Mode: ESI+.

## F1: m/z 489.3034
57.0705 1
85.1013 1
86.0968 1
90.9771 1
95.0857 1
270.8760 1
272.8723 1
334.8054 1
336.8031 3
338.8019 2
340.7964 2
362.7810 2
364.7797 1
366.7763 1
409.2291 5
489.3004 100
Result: Low-mass fragments fit 95.0857 C7H11+, 86.0968 C5H12N+, 85.1013 C6H13+, 57.0705 C4H9+. Formula: undetermined. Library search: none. Eluted at 2749 s.

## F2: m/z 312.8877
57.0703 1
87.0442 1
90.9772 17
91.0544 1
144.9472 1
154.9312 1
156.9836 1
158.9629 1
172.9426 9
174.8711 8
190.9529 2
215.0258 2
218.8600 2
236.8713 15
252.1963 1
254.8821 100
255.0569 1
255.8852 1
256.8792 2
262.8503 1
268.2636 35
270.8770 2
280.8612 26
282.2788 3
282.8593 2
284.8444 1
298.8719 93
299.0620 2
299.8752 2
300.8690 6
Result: Likely inorganic or metal-containing ion. (p = 0.80). Eluted at 2750 s.

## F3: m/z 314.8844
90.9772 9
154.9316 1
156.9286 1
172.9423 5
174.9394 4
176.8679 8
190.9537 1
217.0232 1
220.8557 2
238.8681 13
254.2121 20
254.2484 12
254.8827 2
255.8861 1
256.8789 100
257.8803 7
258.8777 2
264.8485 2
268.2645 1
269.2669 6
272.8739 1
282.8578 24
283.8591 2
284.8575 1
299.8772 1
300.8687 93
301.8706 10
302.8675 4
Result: Likely inorganic or metal-containing ion. (p = 0.80). Eluted at 2749 s.

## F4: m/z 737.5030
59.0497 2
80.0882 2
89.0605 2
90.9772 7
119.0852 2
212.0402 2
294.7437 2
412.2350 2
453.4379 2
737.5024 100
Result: Low-mass fragments fit 89.0605 C4H9O2+, 59.0497 C3H7O+. Formula: undetermined. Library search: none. Eluted at 2750 s.

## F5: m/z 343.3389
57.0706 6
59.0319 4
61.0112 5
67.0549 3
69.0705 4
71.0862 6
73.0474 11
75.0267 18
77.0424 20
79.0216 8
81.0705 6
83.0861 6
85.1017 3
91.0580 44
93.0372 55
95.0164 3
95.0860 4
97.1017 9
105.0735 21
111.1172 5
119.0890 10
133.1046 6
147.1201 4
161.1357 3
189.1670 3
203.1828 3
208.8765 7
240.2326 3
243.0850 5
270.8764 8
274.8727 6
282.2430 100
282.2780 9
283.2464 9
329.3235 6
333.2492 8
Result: Low-mass fragments fit 111.1172 C8H15+, 97.1017 C7H13+, 83.0861 C6H11+, 81.0705 C6H9+, 71.0862 C5H11+. Formula: undetermined. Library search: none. Eluted at 2753 s.

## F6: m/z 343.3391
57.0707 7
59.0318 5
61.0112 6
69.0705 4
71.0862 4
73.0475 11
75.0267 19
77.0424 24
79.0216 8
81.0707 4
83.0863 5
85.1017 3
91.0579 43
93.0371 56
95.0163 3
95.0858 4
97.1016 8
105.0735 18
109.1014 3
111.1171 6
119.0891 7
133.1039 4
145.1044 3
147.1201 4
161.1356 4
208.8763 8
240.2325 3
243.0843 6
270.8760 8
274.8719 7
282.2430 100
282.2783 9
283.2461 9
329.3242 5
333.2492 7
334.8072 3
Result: Low-mass fragments fit 111.1171 C8H15+, 97.1016 C7H13+. Formula: undetermined. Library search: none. Eluted at 2747 s.

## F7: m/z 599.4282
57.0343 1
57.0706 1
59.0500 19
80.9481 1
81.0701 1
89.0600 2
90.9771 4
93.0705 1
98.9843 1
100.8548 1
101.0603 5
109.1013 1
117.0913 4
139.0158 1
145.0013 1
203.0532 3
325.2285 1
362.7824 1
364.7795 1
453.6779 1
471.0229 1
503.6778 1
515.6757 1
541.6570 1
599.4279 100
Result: Likely Daucosterol, CCC(CCC(C)C1CCC2C3CC=C4CC(OC5OC(CO)C(O)C(O)C5O)CCC4(C)C3CCC12C)C(C)C or a close isomer (C35H60O6, [M+Na]+). (p = 0.71). Eluted at 2754 s.
Chance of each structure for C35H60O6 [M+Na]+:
  Daucosterol, CCC(CCC(C)C1CCC2C3CC=C4CC(OC5OC(CO)C(O)C(O)C5O)CCC4(C)C3CCC12C)C(C)C (71%)
  something else (29%)
Peak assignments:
  57.0343 C3H5O+
  57.0706 C4H9+
  59.0500 C3H7O+
  101.0603 C5H9O2+
  117.0913 C6H13O2+
  203.0532 C6H12NaO6+
  599.4279 C35H60NaO6+ (precursor)

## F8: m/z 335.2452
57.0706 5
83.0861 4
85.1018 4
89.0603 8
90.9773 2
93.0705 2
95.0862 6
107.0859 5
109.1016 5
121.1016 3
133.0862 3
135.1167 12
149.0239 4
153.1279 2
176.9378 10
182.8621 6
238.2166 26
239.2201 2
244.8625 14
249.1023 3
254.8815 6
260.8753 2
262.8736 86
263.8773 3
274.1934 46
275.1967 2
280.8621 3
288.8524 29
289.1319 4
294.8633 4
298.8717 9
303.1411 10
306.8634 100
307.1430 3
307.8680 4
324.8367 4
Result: Low-mass fragments fit 95.0862 C7H11+, 89.0603 C4H9O2+. Formula: undetermined. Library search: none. Eluted at 2752 s.

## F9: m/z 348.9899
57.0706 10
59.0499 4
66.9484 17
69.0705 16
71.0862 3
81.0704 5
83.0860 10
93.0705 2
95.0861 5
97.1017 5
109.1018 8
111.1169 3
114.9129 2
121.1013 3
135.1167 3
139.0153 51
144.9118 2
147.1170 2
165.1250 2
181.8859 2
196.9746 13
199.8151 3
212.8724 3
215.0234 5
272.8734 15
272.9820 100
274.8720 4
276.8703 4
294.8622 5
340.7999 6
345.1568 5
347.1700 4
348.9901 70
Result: Likely Tris(1-chloro-2-propyl)phosphate, CC(CCl)OP(=O)(OC(C)CCl)OC(C)CCl or a close isomer (C9H18Cl3O4P, [M+Na]+). Class: Organic phosphoric acids and derivatives. (p = 0.76). Eluted at 2753 s.
Chance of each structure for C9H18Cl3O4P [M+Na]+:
  Tris(1-chloro-2-propyl)phosphate, CC(CCl)OP(=O)(OC(C)CCl)OC(C)CCl (29%)
  Tris(3-chloropropyl) phosphate, O=P(OCCCCl)(OCCCCl)OCCCCl (5%)
  bis(1-chloropropan-2-yl) 2-chloropropyl phosphate, CC(Cl)COP(=O)(OC(C)CCl)OC(C)CCl (4%)
  Tris(2-chloropropyl) phosphate, CC(Cl)COP(=O)(OCC(C)Cl)OCC(C)Cl (3%)
  something else (59%)
Peak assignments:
  57.0706 C4H9+
  69.0705 C5H9+
  81.0704 C6H9+
  83.0860 C6H11+
  95.0861 C7H11+
  97.1017 C7H13+
  109.1018 C8H13+
  272.9820 C6H13Cl2NaO4P+ loss of C3H5Cl
  348.9901 C9H18Cl3NaO4P+ (precursor)

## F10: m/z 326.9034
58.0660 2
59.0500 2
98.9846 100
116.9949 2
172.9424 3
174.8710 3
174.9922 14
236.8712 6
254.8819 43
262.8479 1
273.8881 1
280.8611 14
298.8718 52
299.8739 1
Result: Likely inorganic or metal-containing ion. (p = 0.80). Eluted at 2748 s.

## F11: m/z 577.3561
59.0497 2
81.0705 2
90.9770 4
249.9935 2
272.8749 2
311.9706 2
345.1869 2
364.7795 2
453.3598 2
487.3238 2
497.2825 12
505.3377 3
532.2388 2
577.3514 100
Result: Low-mass fragments fit 81.0705 C6H9+, 59.0497 C3H7O+. Formula: undetermined. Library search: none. Eluted at 2752 s.

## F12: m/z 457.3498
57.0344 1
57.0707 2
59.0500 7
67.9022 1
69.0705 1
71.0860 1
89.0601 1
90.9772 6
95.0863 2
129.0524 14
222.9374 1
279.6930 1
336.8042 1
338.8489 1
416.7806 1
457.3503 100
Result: Low-mass fragments fit 89.0601 C4H9O2+, 71.0860 C5H11+, 69.0705 C5H9+. Formula: undetermined. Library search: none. Eluted at 2748 s.

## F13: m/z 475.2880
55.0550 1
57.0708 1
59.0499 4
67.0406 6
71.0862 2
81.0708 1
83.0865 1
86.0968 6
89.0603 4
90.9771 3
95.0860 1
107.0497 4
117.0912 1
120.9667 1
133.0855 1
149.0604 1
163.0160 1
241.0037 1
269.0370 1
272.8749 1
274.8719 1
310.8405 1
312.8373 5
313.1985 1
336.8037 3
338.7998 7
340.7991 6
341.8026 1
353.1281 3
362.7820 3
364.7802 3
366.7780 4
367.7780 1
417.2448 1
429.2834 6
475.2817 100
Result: Mass differences fit CH2O2 to 429.2834. Low-mass fragments fit 117.0912 C6H13O2+, 107.0497 C7H7O+, 95.0860 C7H11+, 89.0603 C4H9O2+, 86.0968 C5H12N+, 71.0862 C5H11+. Formula: undetermined. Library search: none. Eluted at 2754 s.

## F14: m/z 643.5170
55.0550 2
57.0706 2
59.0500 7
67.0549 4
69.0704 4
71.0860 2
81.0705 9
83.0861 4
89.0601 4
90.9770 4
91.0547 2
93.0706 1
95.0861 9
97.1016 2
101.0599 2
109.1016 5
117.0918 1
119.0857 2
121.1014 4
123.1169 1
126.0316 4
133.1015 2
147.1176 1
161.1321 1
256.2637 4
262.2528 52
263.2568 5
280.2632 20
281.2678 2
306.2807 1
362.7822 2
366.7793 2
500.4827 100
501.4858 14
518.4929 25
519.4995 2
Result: [M+H]+ of C36H71N2O5P; a weak lead is CCCCCCCCCC=CCCC=CC(O)C(COP(=O)(O)CCN)NC(=O)CCCCCCCCCCCCCCC or something close to it. (p = 0.52). Eluted at 2752 s.
Chance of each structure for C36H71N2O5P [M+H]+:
  CCCCCCCCCC=CCCC=CC(O)C(COP(=O)(O)CCN)NC(=O)CCCCCCCCCCCCCCC (38%)
  something else (62%)
Peak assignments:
  59.0500 C3H7O+
  67.0549 C5H7+
  69.0704 C5H9+
  81.0705 C6H9+
  83.0861 C6H11+
  95.0861 C7H11+
  109.1016 C8H13+
  126.0316 C2H9NO3P+
  256.2637 C16H34NO+
  262.2528 C18H32N+
  500.4827 C34H62NO+

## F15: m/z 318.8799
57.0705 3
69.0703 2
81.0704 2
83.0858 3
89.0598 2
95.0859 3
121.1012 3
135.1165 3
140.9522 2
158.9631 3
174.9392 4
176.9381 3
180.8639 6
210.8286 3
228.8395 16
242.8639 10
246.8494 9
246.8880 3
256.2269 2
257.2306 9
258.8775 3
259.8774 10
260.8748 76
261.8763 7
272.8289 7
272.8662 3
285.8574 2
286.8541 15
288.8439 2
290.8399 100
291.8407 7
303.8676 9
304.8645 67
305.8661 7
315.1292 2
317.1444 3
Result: Likely inorganic or metal-containing ion. (p = 0.80). Eluted at 2750 s.

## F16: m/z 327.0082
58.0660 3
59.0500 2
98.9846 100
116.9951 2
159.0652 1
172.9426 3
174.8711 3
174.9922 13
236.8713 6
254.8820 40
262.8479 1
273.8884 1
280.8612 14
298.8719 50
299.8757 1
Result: Tentative composition C9H19Cl3O4P+. Eluted at 2748 s.

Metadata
Organism or sample type: Bathymodiolus gladius
Mass spectrometer: Q Exactive
Preparation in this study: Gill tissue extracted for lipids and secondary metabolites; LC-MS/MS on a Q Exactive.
Material: gill tissue
Project: Bathymodiolus comp
Accession: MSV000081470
